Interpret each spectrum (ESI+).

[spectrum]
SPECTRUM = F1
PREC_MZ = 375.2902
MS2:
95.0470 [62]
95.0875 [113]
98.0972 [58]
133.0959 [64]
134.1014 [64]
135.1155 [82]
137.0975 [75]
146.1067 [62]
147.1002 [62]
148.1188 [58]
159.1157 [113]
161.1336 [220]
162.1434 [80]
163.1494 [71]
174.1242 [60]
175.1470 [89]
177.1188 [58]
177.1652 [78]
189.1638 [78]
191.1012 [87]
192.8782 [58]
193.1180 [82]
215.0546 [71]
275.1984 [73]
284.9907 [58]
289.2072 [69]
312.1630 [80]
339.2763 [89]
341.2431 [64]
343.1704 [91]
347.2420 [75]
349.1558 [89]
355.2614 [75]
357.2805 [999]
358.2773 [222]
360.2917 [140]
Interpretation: Ion formula probably C24H39O3+. It comes off at 263 s.

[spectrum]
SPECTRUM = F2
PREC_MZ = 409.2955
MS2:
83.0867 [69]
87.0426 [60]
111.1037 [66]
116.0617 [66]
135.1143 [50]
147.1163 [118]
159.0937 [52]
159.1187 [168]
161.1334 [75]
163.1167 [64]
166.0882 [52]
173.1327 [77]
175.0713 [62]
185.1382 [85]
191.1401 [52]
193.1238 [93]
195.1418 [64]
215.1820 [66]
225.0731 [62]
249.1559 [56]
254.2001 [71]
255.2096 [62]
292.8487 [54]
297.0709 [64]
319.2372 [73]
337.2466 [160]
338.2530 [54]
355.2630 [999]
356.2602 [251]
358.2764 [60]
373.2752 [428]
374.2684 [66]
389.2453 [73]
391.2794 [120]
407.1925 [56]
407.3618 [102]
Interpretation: Composition C24H41O5+; not identified further. It comes off at 266 s.

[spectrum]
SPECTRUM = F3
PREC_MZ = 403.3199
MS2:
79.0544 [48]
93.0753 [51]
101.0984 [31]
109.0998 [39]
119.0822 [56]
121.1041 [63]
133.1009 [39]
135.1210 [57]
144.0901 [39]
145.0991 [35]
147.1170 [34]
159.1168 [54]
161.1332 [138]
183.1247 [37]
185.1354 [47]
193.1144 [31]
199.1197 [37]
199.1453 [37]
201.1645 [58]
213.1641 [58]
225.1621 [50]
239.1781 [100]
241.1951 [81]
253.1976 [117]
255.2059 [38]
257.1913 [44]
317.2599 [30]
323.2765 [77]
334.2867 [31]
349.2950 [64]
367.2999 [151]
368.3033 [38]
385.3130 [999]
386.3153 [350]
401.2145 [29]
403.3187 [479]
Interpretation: Composition C26H43O3+; not identified further. A better scan would help confirm this. It comes off at 267 s.

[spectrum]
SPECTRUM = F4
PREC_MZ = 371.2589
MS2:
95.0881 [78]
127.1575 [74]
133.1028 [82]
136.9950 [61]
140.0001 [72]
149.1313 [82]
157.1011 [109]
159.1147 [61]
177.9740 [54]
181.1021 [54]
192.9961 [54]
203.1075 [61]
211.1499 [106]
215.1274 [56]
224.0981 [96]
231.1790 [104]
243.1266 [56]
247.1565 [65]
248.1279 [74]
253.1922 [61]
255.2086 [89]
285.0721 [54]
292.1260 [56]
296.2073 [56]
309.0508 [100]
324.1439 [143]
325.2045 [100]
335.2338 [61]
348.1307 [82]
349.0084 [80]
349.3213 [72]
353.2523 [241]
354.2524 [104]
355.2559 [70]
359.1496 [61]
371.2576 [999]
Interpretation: Composition C24H35O3+; not identified further. A better scan would help confirm this. It comes off at 268 s.

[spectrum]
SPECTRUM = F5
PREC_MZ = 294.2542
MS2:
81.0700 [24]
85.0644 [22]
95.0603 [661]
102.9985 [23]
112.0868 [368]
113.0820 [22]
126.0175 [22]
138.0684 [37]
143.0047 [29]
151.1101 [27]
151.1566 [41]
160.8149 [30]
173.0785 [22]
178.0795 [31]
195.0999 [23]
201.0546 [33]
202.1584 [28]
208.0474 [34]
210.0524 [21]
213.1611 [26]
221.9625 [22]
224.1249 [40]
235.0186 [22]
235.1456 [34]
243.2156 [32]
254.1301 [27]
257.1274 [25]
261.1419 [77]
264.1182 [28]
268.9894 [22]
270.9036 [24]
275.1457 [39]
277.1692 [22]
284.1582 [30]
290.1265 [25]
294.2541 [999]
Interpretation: [M+H]+ of C17H31N3O; a weak lead is histamine-C12:0, CCCCCCCCCCCC(=O)NCCc1ncc[nH]1 or something close to it. It comes off at 270 s.
Possible structures for C17H31N3O [M+H]+ (probability): histamine-C12:0, CCCCCCCCCCCC(=O)NCCc1ncc[nH]1 (14%); other (86%)
Peak assignments: 95.0603 C5H7N2+ (loss of C12H25NO); 112.0868 C5H10N3+ (loss of C12H22O); 202.1584 C14H20N+ (loss of C3H12N2O); 294.2541 C17H32N3O+ precursor

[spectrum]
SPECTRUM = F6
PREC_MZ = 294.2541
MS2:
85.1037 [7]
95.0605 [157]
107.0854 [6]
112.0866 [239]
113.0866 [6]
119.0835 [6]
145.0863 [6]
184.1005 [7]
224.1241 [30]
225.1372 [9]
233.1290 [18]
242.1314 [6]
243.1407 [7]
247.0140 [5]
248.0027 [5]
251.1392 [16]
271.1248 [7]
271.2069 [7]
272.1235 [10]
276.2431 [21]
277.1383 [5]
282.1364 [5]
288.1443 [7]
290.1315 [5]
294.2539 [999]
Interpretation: Likely formula C17H31N3O ([M+H]+, ion C17H32N3O+). A better scan would help confirm this. It comes off at 270 s.
Peak assignments: 95.0605 C5H7N2+ (loss of C12H25NO); 112.0866 C5H10N3+ (loss of C12H22O); 276.2431 C17H30N3+ (loss of H2O); 294.2539 C17H32N3O+ precursor

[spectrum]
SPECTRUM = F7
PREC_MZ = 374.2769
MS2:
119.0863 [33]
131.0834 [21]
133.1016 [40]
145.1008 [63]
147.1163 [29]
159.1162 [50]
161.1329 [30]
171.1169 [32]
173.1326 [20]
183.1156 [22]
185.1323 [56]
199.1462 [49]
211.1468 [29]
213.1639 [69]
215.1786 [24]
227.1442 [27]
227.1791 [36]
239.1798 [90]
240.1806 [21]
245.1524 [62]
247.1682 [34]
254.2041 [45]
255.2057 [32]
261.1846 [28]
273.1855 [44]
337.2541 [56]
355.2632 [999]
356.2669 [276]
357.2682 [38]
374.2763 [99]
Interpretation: By mass alone: 159.1162 C12H15+, 145.1008 C11H13+. It comes off at 270 s.

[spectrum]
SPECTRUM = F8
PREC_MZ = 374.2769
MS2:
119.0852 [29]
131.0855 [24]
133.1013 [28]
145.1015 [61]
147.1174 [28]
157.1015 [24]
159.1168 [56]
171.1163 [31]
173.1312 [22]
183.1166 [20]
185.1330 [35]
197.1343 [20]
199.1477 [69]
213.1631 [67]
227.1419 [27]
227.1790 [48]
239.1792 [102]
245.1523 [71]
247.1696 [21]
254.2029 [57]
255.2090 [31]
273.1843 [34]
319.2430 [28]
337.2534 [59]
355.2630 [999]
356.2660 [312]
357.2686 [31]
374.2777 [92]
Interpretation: By mass alone: 159.1168 C12H15+, 145.1015 C11H13+. It comes off at 271 s.

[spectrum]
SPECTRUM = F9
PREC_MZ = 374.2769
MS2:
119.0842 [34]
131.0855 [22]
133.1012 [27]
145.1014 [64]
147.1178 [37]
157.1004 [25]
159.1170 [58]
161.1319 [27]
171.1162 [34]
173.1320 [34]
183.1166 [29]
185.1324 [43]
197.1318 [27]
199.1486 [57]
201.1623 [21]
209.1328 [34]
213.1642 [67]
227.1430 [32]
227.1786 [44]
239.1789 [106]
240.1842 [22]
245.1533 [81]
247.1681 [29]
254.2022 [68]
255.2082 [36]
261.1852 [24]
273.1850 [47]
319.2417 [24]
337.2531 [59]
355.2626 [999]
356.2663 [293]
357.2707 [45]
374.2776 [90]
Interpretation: By mass alone: 159.1170 C12H15+, 145.1014 C11H13+. It comes off at 272 s.

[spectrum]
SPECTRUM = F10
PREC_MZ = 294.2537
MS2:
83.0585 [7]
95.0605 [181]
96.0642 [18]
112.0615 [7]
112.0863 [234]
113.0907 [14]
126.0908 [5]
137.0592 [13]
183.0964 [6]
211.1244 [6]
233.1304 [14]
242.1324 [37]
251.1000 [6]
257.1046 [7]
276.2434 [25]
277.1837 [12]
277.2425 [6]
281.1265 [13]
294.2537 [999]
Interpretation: Likely formula C17H31N3O ([M+H]+, ion C17H32N3O+). A better scan would help confirm this. It comes off at 273 s.
Peak assignments: 95.0605 C5H7N2+ (loss of C12H25NO); 112.0863 C5H10N3+ (loss of C12H22O); 276.2434 C17H30N3+ (loss of H2O); 294.2537 C17H32N3O+ precursor

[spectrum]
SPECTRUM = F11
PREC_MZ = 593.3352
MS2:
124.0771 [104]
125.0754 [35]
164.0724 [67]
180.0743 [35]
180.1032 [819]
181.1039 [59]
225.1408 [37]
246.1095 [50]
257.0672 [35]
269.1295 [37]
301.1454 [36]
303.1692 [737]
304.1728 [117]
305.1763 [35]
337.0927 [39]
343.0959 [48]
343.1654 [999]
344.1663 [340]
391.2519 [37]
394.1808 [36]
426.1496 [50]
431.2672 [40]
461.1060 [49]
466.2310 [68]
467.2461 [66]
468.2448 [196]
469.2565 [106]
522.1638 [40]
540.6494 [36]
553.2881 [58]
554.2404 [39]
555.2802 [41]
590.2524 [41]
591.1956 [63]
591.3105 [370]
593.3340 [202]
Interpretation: Composition C33H45N4O6+; not identified further. A better scan would help confirm this. It comes off at 275 s.

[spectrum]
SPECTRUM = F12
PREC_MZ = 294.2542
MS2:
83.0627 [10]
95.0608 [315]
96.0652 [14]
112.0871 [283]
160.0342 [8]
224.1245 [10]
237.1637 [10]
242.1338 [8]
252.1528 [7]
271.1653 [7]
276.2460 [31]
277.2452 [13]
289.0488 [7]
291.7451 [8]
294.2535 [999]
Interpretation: Likely formula C17H31N3O ([M+H]+, ion C17H32N3O+). A better scan would help confirm this. It comes off at 276 s.
Peak assignments: 95.0608 C5H7N2+ (loss of C12H25NO); 112.0871 C5H10N3+ (loss of C12H22O); 294.2535 C17H32N3O+ precursor

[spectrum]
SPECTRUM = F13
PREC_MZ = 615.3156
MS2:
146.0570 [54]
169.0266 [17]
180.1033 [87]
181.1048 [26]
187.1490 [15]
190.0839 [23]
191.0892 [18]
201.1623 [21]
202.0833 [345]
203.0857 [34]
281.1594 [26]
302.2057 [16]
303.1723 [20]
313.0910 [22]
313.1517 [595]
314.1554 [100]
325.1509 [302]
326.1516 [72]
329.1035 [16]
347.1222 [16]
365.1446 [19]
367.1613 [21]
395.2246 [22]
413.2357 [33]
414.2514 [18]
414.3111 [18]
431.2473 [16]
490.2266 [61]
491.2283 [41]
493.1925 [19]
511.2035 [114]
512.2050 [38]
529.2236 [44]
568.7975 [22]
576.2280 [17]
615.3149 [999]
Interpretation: [M+Na]+ of C33H44N4O6; best candidate, uncertain: Urobilinogen, CCC1=C(C)C(Cc2[nH]c(Cc3[nH]c(CC4NC(=O)C(C)=C4CC)c(C)c3CCC(=O)O)c(CCC(=O)O)c2C)NC1=O. Likely class: Tetrapyrroles and derivatives. It comes off at 279 s.
Possible structures for C33H44N4O6 [M+Na]+ (probability): Urobilinogen, CCC1=C(C)C(Cc2[nH]c(Cc3[nH]c(CC4NC(=O)C(C)=C4CC)c(C)c3CCC(=O)O)c(CCC(=O)O)c2C)NC1=O (61%); CCC1=C(C)C(Cc2[nH]c(Cc3[nH]c(CC4NC(=O)C(CC)=C4C)c(C)c3CCC(=O)O)c(CCC(=O)O)c2C)NC1=O (7%); other (32%)
Peak assignments: 146.0570 C7H9NNaO+; 202.0833 C10H13NNaO2+; 413.2357 C17H34N4NaO6+; 615.3149 C33H44N4NaO6+ precursor

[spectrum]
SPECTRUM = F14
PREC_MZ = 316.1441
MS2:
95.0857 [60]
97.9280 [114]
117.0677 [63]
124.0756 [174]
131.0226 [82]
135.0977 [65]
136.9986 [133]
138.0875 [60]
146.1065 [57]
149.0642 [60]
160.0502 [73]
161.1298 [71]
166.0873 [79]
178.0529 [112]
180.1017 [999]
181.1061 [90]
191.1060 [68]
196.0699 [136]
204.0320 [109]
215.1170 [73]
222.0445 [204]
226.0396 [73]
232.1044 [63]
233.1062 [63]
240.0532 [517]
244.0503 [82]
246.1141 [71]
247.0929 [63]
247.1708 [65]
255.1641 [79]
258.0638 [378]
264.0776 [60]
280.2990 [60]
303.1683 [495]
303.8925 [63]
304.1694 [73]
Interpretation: By mass alone: 124.0756 C7H10NO+, 95.0857 C7H11+. It comes off at 279 s.

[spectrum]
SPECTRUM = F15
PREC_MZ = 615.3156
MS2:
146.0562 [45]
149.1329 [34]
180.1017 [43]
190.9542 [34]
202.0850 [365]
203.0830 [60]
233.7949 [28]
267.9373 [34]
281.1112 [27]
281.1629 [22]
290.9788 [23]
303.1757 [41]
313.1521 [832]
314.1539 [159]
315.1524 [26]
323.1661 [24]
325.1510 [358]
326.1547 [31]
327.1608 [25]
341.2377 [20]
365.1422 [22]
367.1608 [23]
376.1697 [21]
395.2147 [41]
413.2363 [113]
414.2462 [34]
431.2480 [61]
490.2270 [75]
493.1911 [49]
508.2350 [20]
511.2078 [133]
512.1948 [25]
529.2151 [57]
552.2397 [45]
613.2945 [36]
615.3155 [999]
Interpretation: [M+Na]+ of C33H44N4O6; best candidate, uncertain: Urobilinogen, CCC1=C(C)C(Cc2[nH]c(Cc3[nH]c(CC4NC(=O)C(C)=C4CC)c(C)c3CCC(=O)O)c(CCC(=O)O)c2C)NC1=O. Likely class: Tetrapyrroles and derivatives. It comes off at 280 s.
Possible structures for C33H44N4O6 [M+Na]+ (probability): Urobilinogen, CCC1=C(C)C(Cc2[nH]c(Cc3[nH]c(CC4NC(=O)C(C)=C4CC)c(C)c3CCC(=O)O)c(CCC(=O)O)c2C)NC1=O (64%); CCC1=C(C)C(Cc2[nH]c(Cc3[nH]c(CC4NC(=O)C(CC)=C4C)c(C)c3CCC(=O)O)c(CCC(=O)O)c2C)NC1=O (9%); other (27%)
Peak assignments: 146.0562 C4H8N3O3+; 149.1329 C11H17+; 180.1017 C10H14NO2+; 202.0850 C10H10N4O+•; 313.1521 C16H22N2NaO3+; 395.2147 C18H32N2NaO6+; 413.2363 C17H34N4NaO6+; 431.2480 C31H31N2+ (loss of C2H13N2NaO6); 511.2078 C30H32NaO6+ (loss of C3H12N4); 615.3155 C33H44N4NaO6+ precursor

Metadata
Source: Homo sapiens
Instrument: impact
Study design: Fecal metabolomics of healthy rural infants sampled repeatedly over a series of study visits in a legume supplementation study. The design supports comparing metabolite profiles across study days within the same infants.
Sample metadata: clinical group: healthy; method: C18 reverse phase, ESI positive, Maxis Impact HD; time: day 0; material: feces; extract: ethanol-water (9:1)
Data set: Malawi Legume Study
Tags: Stool, metabolomics
Accession: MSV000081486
